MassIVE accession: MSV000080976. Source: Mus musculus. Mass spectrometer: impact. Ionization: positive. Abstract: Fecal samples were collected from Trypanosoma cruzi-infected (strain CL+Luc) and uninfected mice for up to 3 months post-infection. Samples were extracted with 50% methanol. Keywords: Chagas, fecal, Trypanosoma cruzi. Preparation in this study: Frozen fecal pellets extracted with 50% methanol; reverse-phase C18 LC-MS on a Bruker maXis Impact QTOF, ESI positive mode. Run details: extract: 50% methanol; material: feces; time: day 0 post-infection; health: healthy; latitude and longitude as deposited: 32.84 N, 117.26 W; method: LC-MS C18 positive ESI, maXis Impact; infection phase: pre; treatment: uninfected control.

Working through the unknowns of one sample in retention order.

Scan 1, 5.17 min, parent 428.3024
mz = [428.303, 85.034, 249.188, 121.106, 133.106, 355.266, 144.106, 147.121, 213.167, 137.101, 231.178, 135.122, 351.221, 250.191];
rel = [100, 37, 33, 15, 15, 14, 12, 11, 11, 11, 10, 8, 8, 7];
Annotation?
Ion formula probably C23H42NO6+. This scan alone may not settle the call.

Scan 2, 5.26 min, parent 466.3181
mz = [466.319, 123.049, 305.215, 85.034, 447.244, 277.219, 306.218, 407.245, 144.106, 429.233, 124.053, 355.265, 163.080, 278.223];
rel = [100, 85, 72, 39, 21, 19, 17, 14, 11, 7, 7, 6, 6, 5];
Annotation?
Ion formula C26H44NO6+; adduct and structure open.

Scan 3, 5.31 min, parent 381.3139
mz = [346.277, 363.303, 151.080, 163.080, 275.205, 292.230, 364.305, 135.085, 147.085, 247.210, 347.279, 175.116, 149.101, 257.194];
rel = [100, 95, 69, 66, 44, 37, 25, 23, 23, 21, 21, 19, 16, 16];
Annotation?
Ion formula probably C22H41N2O3+. This scan alone may not settle the call. Some main peaks are unassigned, so the spectrum may be mixed.

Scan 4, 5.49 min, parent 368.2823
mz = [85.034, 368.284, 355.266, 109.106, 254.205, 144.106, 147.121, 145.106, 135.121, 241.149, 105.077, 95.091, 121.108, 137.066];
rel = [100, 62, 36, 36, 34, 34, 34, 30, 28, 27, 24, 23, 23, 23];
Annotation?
Ion formula probably C21H38NO4+. Some main peaks are unassigned, so the spectrum may be mixed.

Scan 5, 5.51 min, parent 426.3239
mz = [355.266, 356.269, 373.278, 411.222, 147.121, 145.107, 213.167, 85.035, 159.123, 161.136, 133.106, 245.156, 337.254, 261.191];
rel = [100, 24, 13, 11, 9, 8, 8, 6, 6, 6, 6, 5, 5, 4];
ann = ["C24H35O2+ (loss of H9NO3)", "", "C24H37O3+ (loss of 2 H2O + NH3)", "", "", "", "", "", "", "", "", "", "C24H33O+ (loss of H11NO4)", ""]
What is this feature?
Likely cholic acid, CC(CCC(=O)O)C1CCC2C3C(O)CC4CC(O)CCC4(C)C3CC(O)C12C or a close isomer (C24H40O5, [M+NH4]+). Likely class: Steroids and steroid derivatives. This scan alone may not settle the call. (p = 0.72).
Possible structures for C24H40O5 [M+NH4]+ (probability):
0.10 cholic acid, CC(CCC(=O)O)C1CCC2C3C(O)CC4CC(O)CCC4(C)C3CC(O)C12C
0.05 1,3,12-Trihydroxycholan-24-oic acid, CC(CCC(=O)O)C1CCC2C3CCC4CC(O)CC(O)C4(C)C3CC(O)C12C
0.03 CC(CCC(=O)O)C1CC(O)C2C3CCC4CC(O)CCC4(C)C3C(O)CC12C
0.82 not listed

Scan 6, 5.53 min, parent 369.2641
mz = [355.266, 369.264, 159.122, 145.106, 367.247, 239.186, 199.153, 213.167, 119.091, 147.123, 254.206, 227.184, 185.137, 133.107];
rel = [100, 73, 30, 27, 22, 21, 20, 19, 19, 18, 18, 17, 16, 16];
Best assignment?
Ion formula C21H37O5+; adduct and structure open. Another ion of the same compound would help confirm this. Some main peaks are unassigned, so the spectrum may be mixed.

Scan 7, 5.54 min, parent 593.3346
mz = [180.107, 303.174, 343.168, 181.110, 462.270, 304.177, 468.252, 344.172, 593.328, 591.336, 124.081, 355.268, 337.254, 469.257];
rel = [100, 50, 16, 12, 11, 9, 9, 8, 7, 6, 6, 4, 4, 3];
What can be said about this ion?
Ion formula C33H45N4O6+; adduct and structure open.

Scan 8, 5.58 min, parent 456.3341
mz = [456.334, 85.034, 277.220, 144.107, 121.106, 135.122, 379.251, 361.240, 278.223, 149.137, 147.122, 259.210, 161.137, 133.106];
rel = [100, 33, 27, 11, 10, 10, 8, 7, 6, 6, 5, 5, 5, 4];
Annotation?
Ion formula probably C25H46NO6+.

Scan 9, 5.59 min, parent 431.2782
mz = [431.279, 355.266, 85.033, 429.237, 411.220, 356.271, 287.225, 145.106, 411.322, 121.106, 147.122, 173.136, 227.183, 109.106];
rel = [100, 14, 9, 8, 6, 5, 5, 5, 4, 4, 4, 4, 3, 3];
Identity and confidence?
Ion formula probably C24H40NaO5+.

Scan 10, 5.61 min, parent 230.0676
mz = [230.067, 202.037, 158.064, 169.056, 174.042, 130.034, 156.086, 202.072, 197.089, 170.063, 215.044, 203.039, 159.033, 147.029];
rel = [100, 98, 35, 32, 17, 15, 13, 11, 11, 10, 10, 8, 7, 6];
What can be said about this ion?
Mass differences fit CO to 202.072, C2H4 to 202.037. Formula candidates: C10H16NOS2+ (score 0.73, explains 80%). Top candidate: [M+H]+ of C10H15NOS2. If C10H16NOS2+: assigned ions: 202.072 C9H16NS2+, 202.037 C8H12NOS2+, 174.042 C7H12NS2+, 170.063 C8H12NOS+, 158.064 C7H12NOS+, 156.086 C8H14NS+, 147.029 C6H11S2+, 130.034 C5H8NOS+. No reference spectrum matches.

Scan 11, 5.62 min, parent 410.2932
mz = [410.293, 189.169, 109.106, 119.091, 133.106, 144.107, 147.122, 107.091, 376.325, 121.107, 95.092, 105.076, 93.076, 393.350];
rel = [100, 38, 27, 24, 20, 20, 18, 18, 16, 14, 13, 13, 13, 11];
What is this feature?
Ion formula probably C23H40NO5+. Some main peaks are unassigned, so the spectrum may be mixed.

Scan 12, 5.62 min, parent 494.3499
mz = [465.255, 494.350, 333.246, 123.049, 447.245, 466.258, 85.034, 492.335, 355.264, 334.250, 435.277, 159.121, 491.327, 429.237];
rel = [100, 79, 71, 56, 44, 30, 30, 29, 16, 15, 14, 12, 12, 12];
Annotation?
Ion formula probably C28H48NO6+. Some main peaks are unassigned, so the spectrum may be mixed.

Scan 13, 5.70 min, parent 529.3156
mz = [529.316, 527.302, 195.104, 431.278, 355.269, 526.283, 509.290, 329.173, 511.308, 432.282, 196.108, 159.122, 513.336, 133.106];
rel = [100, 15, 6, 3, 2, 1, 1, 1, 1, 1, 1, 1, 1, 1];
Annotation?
Ion formula probably C29H46NaO7+. This scan alone may not settle the call.

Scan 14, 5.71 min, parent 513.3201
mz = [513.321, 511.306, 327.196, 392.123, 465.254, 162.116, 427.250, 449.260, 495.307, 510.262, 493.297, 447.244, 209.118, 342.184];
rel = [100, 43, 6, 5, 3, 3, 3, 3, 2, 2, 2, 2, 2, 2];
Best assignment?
Ion formula probably C29H46NaO6+. This scan alone may not settle the call.

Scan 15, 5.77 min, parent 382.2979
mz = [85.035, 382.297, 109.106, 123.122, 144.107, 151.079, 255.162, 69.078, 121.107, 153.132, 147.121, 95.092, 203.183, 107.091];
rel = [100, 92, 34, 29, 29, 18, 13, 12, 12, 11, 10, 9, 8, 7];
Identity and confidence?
Ion formula probably C22H40NO4+. This scan alone may not settle the call. Some main peaks are unassigned, so the spectrum may be mixed.

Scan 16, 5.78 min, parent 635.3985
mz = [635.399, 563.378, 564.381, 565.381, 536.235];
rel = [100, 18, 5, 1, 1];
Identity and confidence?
Likely formula C30H60O12 ([M+Na]+, ion C30H60NaO12+). Another ion of the same compound would help confirm this. (p = 0.76)

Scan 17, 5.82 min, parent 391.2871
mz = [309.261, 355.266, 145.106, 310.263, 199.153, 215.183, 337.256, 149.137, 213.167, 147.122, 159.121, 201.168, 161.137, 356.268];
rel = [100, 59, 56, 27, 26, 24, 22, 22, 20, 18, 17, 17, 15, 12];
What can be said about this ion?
Ion formula C24H39O4+; adduct and structure open. This scan alone may not settle the call. Some main peaks are unassigned, so the spectrum may be mixed.

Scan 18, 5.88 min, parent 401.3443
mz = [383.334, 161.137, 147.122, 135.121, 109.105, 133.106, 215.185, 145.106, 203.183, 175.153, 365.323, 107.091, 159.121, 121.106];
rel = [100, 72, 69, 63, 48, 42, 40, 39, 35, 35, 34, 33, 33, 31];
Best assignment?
Ion formula C27H45O2+; adduct and structure open. Some main peaks are unassigned, so the spectrum may be mixed.

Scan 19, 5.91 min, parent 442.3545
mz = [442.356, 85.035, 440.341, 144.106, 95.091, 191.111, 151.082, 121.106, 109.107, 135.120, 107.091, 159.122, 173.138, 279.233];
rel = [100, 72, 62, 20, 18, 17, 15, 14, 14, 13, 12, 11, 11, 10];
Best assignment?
Ion formula probably C25H48NO5+. This scan alone may not settle the call. Some main peaks are unassigned, so the spectrum may be mixed.

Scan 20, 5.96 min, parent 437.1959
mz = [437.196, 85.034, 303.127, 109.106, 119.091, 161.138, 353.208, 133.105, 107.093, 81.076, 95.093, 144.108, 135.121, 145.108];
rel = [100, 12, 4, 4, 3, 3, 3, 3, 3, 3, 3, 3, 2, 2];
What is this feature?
Ion formula C24H30NaO6+; adduct and structure open. Another ion of the same compound would help confirm this.

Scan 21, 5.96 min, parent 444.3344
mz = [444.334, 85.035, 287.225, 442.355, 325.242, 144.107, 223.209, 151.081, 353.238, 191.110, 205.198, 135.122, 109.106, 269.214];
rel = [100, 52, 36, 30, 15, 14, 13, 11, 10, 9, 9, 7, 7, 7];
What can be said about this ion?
Ion formula probably C24H46NO6+.

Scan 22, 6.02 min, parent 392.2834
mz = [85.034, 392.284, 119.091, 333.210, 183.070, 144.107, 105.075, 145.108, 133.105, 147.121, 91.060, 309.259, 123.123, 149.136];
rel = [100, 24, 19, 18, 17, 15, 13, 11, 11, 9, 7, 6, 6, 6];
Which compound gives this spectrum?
Ion formula probably C23H38NO4+. This scan alone may not settle the call. Some main peaks are unassigned, so the spectrum may be mixed.

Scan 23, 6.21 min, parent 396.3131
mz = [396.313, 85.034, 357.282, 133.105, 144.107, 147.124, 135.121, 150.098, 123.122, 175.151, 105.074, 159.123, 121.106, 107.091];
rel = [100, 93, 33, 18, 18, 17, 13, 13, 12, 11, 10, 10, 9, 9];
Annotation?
Ion formula probably C23H42NO4+. Some main peaks are unassigned, so the spectrum may be mixed.

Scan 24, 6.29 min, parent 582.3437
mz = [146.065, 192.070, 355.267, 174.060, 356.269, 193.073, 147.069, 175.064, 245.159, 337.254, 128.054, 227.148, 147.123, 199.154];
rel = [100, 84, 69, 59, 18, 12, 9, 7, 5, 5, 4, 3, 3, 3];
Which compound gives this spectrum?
Ion formula C34H48NO7+; adduct and structure open. This scan alone may not settle the call.

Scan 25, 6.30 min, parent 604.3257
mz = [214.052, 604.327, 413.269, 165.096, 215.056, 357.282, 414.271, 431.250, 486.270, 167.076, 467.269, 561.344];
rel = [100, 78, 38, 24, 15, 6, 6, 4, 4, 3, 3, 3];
ann = ["C12H8NO3+", "C34H47NNaO7+ precursor", "", "", "", "C24H37O2+", "", "", "C31H36NO4+", "", "", ""]
Annotation?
Likely formula C34H47NO7 ([M+Na]+, ion C34H47NNaO7+). Likely class: Steroids and steroid derivatives. Another ion of the same compound would help confirm this. (p = 0.84)

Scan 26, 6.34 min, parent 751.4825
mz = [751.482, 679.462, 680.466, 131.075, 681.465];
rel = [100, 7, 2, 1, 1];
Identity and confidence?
Ion formula probably C36H72NaO14+. Another ion of the same compound would help confirm this. (p = 0.80)

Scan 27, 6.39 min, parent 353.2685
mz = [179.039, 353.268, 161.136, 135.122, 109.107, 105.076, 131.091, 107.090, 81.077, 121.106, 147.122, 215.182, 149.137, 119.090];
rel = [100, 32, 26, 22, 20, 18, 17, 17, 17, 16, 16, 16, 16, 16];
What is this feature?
Ion formula probably C21H37O4+. This scan alone may not settle the call. Some main peaks are unassigned, so the spectrum may be mixed.

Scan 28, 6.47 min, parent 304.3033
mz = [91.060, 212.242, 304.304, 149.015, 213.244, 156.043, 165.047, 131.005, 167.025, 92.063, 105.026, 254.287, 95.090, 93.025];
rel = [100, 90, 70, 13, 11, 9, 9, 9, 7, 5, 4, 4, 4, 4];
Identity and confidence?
Ion formula C21H38N+; adduct and structure open. This scan alone may not settle the call. Some main peaks are unassigned, so the spectrum may be mixed.

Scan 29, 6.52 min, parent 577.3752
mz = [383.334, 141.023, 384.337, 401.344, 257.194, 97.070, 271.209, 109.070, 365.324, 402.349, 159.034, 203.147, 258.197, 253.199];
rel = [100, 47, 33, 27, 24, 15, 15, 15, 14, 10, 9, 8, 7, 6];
ann = ["C27H43O+", "", "", "C27H45O2+", "C18H25O+", "", "C19H27O+", "", "C27H41+", "", "", "", "", "C19H25+"]
What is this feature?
Likely formula C33H52O8 ([M+H]+, ion C33H53O8+). Likely class: Steroids and steroid derivatives. (p = 0.87)
